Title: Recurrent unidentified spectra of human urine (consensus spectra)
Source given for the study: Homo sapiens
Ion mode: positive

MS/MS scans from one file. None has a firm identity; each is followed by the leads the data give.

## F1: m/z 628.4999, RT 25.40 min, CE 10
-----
> 133.0857/29 "C6H13O3+"
> 415.2537/642 "C18H39O10+"
> 611.4736/32 "C32H67O10+ (NH3 lost)"
> 628.4992/999 "C32H70NO10+ precursor"
-----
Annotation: Likely formula C32H66O10 ([M+NH4]+, ion C32H70NO10+). Estimated probability 0.90.
Structure candidates for C32H66O10 [M+NH4]+, most likely first: CCCCCCCCCCCCCCOCCOCCOCCOCCOCCOCCOCCOCCOCCO (39%); CCCCCCCCCCCCC(C)OCCOCCOCCOCCOCCOCCOCCOCCOCCO (in silico) (4%); other (57%)

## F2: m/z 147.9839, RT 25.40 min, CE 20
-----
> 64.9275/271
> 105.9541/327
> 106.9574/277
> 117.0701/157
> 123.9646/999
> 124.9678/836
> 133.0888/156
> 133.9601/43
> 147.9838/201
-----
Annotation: Reads as inorganic or metal-containing ion. Estimated probability 0.80.

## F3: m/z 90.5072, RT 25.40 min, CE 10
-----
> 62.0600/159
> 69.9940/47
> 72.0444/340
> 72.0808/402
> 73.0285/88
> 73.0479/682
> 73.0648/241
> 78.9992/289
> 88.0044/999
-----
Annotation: No confident formula. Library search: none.
